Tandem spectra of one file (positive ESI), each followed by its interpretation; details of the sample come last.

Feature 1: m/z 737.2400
77.8722=28 | 85.0293=30 (C4H5O2+) | 158.8625=31 |
178.0292=29 | 181.0492=193 (C9H9O4+) | 195.0648=36 (C10H11O4+) |
201.1282=53 (C14H17O+) | 215.1441=86 (C15H19O+) | 244.1129=30 |
249.1497=30 | 347.9337=42 | 404.8395=32 |
541.1687=112 (C26H30NaO11+) | 553.1718=57 (C29H29O11+) | 737.2410=999 (C36H42NaO15+ precursor)
Identity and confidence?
Tentative composition C36H42NaO15+. A better scan would help confirm this. Confidence 0.73. tR 3.7 min.

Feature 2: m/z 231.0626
81.0340=32 | 85.0289=40 (C4H5O2+) | 127.0393=21 |
143.0851=44 | 145.1012=30 | 157.1009=75 |
159.1163=30 | 170.1090=45 | 171.1171=29 |
173.0964=29 | 173.1326=22 | 185.1322=131 |
187.1117=92 | 188.1193=20 | 198.1040=54 |
199.0364=999 (C10H8NaO3+) | 200.1196=53 | 201.1274=149 |
203.0678=144 (C10H12NaO3+) | 203.1430=33 | 213.0520=340 (C11H10NaO3+) |
213.1272=284 | 231.0627=630 (C11H12NaO4+ precursor)
Best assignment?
Likely formula C11H12O4 ([M+Na]+, ion C11H12NaO4+). Confidence 0.85. tR 3.8 min.

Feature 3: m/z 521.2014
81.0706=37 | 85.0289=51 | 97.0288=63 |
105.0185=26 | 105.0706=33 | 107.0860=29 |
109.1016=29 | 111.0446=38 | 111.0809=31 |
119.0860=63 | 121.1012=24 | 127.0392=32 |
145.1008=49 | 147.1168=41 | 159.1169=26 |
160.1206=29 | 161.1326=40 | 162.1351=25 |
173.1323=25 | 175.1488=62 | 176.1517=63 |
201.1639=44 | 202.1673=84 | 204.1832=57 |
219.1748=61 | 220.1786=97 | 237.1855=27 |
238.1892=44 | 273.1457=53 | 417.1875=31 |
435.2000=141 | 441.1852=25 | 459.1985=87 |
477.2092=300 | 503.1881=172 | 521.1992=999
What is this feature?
Tentative composition C26H33O11+. Another ion of the same compound would help confirm this. tR 3.8 min.

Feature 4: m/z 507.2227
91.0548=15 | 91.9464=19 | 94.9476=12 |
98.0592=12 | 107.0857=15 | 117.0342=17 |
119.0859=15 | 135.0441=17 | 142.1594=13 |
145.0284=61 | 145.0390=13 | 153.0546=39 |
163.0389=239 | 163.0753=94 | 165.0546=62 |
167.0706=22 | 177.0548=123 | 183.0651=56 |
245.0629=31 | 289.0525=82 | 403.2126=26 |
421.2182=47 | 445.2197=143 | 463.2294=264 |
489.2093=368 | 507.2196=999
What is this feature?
By mass alone: 167.0706 C9H11O3+, 153.0546 C8H9O3+. tR 3.8 min.

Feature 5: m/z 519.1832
85.0293=46 (C4H5O2+) | 93.0708=32 (C7H9+) | 95.0865=65 (C7H11+) |
97.0291=56 (C5H5O2+) | 105.0707=62 (C8H9+) | 107.0865=49 (C8H11+) |
119.0863=55 (C9H11+) | 133.1018=41 (C10H13+) | 137.0606=44 (C8H9O2+) |
143.0869=34 | 145.1018=59 (C11H13+) | 157.1023=52 (C12H13+) |
159.1178=61 (C12H15+) | 160.1210=84 | 161.1333=42 (C12H17+) |
173.1337=59 | 174.1370=60 | 176.1523=36 |
187.1494=32 | 190.1678=38 | 199.1491=36 (C15H19+) |
200.1523=68 | 201.1650=49 | 202.1678=51 |
217.1601=75 | 218.1620=140 | 235.1698=55 (C15H23O2+) |
236.1746=56 | 245.0621=51 | 271.1314=39 (C15H20NaO3+) |
289.0526=445 (C9H14NaO9+) | 289.0833=38 | 385.0896=142 (C18H18NaO8+) |
475.1940=272 (C23H32NaO9+) | 487.1267=44 | 519.1863=999 (C24H32NaO11+ precursor)
Annotation?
Likely formula C24H32O11 ([M+Na]+, ion C24H32NaO11+). A better scan would help confirm this. Confidence 0.90. tR 3.8 min.

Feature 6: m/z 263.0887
199.0364=574 | 199.1111=27 | 203.0677=86 (C10H12NaO3+) |
213.0519=121 | 213.1272=65 | 231.0625=999 (C11H12NaO4+) |
231.1373=33 | 235.0882=49 | 245.0784=67 (C12H14NaO4+) |
263.0872=127 (C12H16NaO5+ precursor)
Which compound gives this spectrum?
Likely formula C12H16O5 ([M+Na]+, ion C12H16NaO5+). A better scan would help confirm this. Confidence 0.92. tR 3.9 min.

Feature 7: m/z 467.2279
81.0340=187 (C5H5O+) | 81.0704=196 (C6H9+) | 85.0289=566 (C4H5O2+) |
93.0703=165 (C7H9+) | 95.0859=407 (C7H11+) | 97.0288=265 (C5H5O2+) |
105.0186=175 (C3H5O4+) | 105.0702=271 (C8H9+) | 107.0858=320 (C8H11+) |
109.0286=265 (C6H5O2+) | 109.1015=280 (C8H13+) | 119.0857=579 (C9H11+) |
121.1013=189 (C9H13+) | 127.0390=520 (C6H7O3+) | 131.0856=214 (C10H11+) |
133.1011=377 (C10H13+) | 145.1011=645 (C11H13+) | 147.1167=386 (C11H15+) |
157.1010=331 (C12H13+) | 159.0287=218 (C6H7O5+) | 159.1166=926 (C12H15+) |
161.1323=300 (C12H17+) | 171.1167=238 (C13H15+) | 173.1323=405 (C13H17+) |
175.1478=243 (C13H19+) | 185.1324=216 (C14H17+) | 187.1480=440 (C14H19+) |
199.1479=366 (C15H19+) | 201.1636=999 (C15H21+) | 203.1431=213 (C14H19O+) |
203.1792=401 (C15H23+) | 213.1637=157 (C16H21+) | 217.1585=251 (C15H21O+) |
219.1741=445 (C15H23O+) | 449.3046=196 | 467.2246=169 (C24H35O9+ precursor)
Which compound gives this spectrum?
Ion formula C24H35O9+; adduct and structure open. A better scan would help confirm this. Confidence 0.93. tR 3.9 min.

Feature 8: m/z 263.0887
159.1167=51 | 175.1474=20 | 199.0364=585 |
203.0678=87 (C10H12NaO3+) | 213.0518=125 | 217.1221=21 |
231.0625=999 (C11H12NaO4+) | 245.0778=52 (C12H14NaO4+) | 263.0883=97 (C12H16NaO5+ precursor)
Identity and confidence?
Tentative composition C12H16NaO5+. May be an in-source fragment. Confidence 0.88. tR 3.9 min.

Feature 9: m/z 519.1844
97.0290=14 | 105.0187=12 | 107.0860=15 |
109.1018=14 | 145.1014=12 | 159.1172=12 |
202.1676=13 | 217.1593=14 | 218.1627=24 |
220.1775=15 | 235.1697=20 | 236.1731=18 |
271.1301=171 (C15H20NaO3+) | 385.0906=13 | 415.1723=25 (C21H28NaO7+) |
433.1831=319 (C21H30NaO8+) | 457.1832=24 (C23H30NaO8+) | 475.1934=551 (C23H32NaO9+) |
519.1838=999 (C24H32NaO11+ precursor)
Identity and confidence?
Likely formula C24H32O11 ([M+Na]+, ion C24H32NaO11+). A better scan would help confirm this. Confidence 0.90. tR 3.9 min.

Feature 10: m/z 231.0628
81.0341=180 (C5H5O+) | 81.0705=58 (C6H9+) | 83.0496=153 (C5H7O+) |
85.0289=208 (C4H5O2+) | 87.0081=84 (C3H3O3+) | 93.0709=56 (C7H9+) |
97.0288=232 (C5H5O2+) | 105.0702=102 (C8H9+) | 109.0286=138 (C6H5O2+) |
109.0649=70 (C7H9O+) | 111.0442=183 (C6H7O2+) | 127.0392=86 (C6H7O3+) |
131.0856=66 | 133.1010=83 | 143.0858=135 |
145.1008=71 | 157.1010=189 | 159.1165=83 |
161.0958=76 | 170.1086=118 | 171.1163=85 |
172.0888=59 | 173.1329=73 | 185.1324=376 |
187.1117=281 | 189.1263=71 | 195.1165=64 |
198.1035=146 | 199.0366=999 (C10H8NaO3+) | 200.1197=111 |
201.1282=261 | 203.0680=190 (C10H12NaO3+) | 203.1432=174 |
213.0516=283 (C11H10NaO3+) | 213.1272=756 | 231.0629=689 (C11H12NaO4+ precursor)
Which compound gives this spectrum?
Likely formula C11H12O4 ([M+Na]+, ion C11H12NaO4+). Confidence 0.83. tR 4.0 min.

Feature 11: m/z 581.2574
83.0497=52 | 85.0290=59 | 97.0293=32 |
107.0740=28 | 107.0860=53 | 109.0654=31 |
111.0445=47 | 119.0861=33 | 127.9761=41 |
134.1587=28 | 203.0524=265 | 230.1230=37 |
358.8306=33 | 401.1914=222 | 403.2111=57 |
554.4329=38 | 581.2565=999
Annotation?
By mass alone: 119.0861 C9H11+, 111.0445 C6H7O2+, 107.0860 C8H11+, 85.0290 C4H5O2+. tR 4.0 min.

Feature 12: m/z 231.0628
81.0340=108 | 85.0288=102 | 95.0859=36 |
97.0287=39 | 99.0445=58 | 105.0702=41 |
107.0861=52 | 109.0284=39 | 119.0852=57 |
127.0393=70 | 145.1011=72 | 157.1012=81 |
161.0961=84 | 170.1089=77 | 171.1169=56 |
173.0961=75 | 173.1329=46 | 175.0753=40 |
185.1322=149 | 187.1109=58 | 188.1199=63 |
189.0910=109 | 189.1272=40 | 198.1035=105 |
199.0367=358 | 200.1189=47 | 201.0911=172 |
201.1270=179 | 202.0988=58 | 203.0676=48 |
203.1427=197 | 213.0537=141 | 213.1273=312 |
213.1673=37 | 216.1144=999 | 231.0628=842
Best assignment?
Likely formula C11H12O4 ([M+Na]+, ion C11H12NaO4+). tR 4.1 min.

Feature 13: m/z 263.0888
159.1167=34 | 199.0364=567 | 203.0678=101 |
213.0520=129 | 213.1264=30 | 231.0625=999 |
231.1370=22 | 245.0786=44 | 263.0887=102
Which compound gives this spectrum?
Precursor loses CH4O to 231.0625, C2H4O2 to 203.0678. Tentative formulas, best first: C12H16NaO5+ 0.46; C9H20KO6+ 0.41. tR 4.1 min.

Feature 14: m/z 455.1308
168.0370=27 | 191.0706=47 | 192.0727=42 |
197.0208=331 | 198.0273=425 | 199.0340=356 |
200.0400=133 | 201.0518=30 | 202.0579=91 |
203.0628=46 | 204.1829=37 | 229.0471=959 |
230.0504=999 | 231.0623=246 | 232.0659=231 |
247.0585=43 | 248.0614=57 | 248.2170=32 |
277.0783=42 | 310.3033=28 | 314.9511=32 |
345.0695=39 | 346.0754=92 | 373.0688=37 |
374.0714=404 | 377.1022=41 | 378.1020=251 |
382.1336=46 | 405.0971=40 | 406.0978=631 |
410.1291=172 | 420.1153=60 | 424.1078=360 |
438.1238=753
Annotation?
Tentative composition C22H24NaO9+. Another ion of the same compound would help confirm this. Much of the strong signal is not assigned to this ion. tR 4.1 min.

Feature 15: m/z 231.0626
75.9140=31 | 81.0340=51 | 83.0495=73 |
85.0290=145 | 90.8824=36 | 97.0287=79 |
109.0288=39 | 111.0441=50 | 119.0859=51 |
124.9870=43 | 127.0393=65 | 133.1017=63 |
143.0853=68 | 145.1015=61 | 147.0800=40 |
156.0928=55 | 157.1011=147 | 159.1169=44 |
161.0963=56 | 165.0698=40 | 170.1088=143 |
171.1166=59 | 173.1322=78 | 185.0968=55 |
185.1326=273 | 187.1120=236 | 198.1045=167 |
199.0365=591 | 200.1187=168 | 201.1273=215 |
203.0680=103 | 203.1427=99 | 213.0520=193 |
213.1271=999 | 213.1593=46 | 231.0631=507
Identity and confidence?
Likely formula C11H12O4 ([M+Na]+, ion C11H12NaO4+). tR 4.2 min.

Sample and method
Sample origin: Stachytarpheta cayennensis
MS platform: Q Exactive
Material: plant
Latitude and longitude as deposited: 21.62 N, 158.01 W
Method: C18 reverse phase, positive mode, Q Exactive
Extract: methanol-water (4:1)
Project: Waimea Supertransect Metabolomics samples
